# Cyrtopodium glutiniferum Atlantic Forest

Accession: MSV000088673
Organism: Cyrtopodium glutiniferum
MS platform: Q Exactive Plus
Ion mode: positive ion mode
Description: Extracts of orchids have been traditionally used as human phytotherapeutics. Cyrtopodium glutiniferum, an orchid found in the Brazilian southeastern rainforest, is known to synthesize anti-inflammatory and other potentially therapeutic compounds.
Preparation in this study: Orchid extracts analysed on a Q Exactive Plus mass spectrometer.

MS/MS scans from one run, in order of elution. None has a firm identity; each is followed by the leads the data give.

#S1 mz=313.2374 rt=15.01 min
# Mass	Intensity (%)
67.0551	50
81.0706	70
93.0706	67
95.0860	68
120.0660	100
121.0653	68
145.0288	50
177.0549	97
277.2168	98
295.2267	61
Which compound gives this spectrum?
Composition C18H33O4+; not identified further.
Assigned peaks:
277.2168 = C18H29O2+ (loss of 2 H2O)
121.0653 = C8H9O+ (loss of C10H24O3)
95.0860 = C7H11+
93.0706 = C7H9+
81.0706 = C6H9+
67.0551 = C5H7+

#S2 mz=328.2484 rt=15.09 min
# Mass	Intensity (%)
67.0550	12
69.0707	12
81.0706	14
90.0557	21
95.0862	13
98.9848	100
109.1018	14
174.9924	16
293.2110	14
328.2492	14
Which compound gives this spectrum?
Ion formula probably C18H34NO4+.

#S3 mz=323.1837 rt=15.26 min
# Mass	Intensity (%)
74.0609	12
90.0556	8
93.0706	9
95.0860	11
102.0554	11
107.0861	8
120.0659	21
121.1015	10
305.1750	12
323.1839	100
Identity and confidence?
Ion formula probably C16H28NaO5+. Another ion of the same compound would help confirm this.
Assigned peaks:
323.1839 = C16H28NaO5+ precursor
121.1015 = C9H13+
107.0861 = C8H11+
95.0860 = C7H11+
93.0706 = C7H9+
